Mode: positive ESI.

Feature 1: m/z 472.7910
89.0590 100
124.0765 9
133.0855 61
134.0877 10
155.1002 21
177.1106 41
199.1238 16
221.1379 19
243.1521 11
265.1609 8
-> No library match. No confident formula. Low-mass fragments fit 124.0765 C7H10NO+, 89.0590 C4H9O2+. Often a marker: 89.0590 (polyethylene glycol unit); isomers are possible. Observed at 3.5 min.

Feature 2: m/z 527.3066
87.0427 21
89.0603 88 C4H9O2+
133.0866 100 C6H13O3+
166.0895 34
177.1112 69 C8H17O4+
188.1035 59
199.1236 23
210.1153 31
221.1400 25
254.1407 24
-> Ion formula probably C24H47O12+. This ion alone may not settle the call. Observed at 3.6 min.

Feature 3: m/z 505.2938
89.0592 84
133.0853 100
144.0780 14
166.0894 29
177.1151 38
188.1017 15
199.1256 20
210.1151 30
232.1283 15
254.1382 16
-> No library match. No confident formula. Low-mass fragments fit 89.0592 C4H9O2+. Often a marker: 89.0592 (polyethylene glycol unit); isomers are possible. Observed at 3.6 min.

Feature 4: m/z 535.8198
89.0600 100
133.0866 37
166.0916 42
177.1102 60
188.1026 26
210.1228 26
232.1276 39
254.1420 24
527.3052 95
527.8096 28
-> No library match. No confident formula. Low-mass fragments fit 133.0866 C6H13O3+, 89.0600 C4H9O2+. Often a marker: 133.0866 (polyethylene glycol unit), 89.0600 (polyethylene glycol unit); isomers are possible. Observed at 3.6 min.

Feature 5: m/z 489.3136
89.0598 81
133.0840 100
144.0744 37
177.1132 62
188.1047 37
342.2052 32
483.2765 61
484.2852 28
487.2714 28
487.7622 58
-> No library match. No confident formula. Low-mass fragments fit 89.0598 C4H9O2+. Often a marker: 89.0598 (polyethylene glycol unit); isomers are possible. Observed at 3.5 min.

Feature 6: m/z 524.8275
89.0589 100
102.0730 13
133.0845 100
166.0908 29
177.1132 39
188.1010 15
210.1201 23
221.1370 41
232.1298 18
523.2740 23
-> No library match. No confident formula. Low-mass fragments fit 89.0589 C4H9O2+. Often a marker: 89.0589 (polyethylene glycol unit); isomers are possible. Observed at 3.6 min.

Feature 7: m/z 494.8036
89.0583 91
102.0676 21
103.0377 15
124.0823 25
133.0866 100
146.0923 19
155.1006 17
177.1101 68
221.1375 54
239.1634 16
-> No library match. No confident formula. Low-mass fragments fit 133.0866 C6H13O3+. Often a marker: 133.0866 (polyethylene glycol unit); isomers are possible. Observed at 3.6 min.

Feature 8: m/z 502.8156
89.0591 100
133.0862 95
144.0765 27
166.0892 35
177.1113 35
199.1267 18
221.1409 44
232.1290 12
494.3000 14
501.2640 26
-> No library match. No confident formula. Low-mass fragments fit 133.0862 C6H13O3+, 89.0591 C4H9O2+. Often a marker: 133.0862 (polyethylene glycol unit), 89.0591 (polyethylene glycol unit); isomers are possible. Observed at 3.6 min.

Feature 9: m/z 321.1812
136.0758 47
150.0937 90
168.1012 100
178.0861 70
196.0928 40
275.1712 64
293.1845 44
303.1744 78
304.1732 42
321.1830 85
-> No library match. No confident formula. Neutral losses: CO to 293.1845. Low-mass fragments fit 136.0758 C8H10NO+. Often a marker: 136.0758 (tyrosine immonium); isomers are possible. Observed at 3.6 min.

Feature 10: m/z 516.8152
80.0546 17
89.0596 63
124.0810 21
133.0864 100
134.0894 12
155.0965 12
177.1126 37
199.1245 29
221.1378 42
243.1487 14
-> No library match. No confident formula. Low-mass fragments fit 133.0864 C6H13O3+, 89.0596 C4H9O2+. Often a marker: 133.0864 (polyethylene glycol unit), 89.0596 (polyethylene glycol unit); isomers are possible. Observed at 3.6 min.

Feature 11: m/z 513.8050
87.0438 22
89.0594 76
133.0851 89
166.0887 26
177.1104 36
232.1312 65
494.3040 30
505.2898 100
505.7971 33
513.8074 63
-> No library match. No confident formula. Low-mass fragments fit 89.0594 C4H9O2+, 87.0438 C4H7O2+. Often a marker: 89.0594 (polyethylene glycol unit); isomers are possible. Observed at 3.6 min.

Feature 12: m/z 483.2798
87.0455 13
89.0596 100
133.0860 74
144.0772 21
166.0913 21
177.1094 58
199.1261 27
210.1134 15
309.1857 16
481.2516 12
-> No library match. No confident formula. Low-mass fragments fit 133.0860 C6H13O3+, 89.0596 C4H9O2+. Often a marker: 133.0860 (polyethylene glycol unit), 89.0596 (polyethylene glycol unit); isomers are possible. Observed at 3.5 min.

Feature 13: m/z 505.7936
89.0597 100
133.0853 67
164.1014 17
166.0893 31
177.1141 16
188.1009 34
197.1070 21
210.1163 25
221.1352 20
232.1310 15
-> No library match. No confident formula. Low-mass fragments fit 89.0597 C4H9O2+. Often a marker: 89.0597 (polyethylene glycol unit); isomers are possible. Observed at 3.6 min.

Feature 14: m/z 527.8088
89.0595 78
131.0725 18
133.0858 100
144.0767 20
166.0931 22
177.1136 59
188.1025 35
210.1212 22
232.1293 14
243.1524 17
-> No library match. No confident formula. Low-mass fragments fit 89.0595 C4H9O2+. Often a marker: 89.0595 (polyethylene glycol unit); isomers are possible. Observed at 3.6 min.

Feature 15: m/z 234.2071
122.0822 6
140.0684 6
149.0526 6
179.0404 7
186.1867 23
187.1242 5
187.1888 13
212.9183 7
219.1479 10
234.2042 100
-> Ion formula probably C12H28NO3+. Observed at 3.6 min.

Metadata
Source: Homo sapiens
MS platform: maXis
Study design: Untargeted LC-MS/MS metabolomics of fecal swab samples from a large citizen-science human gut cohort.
Material: feces
Clinical group: healthy
Extract: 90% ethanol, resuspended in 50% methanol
Project: AmericanGut3K dataset
Accession: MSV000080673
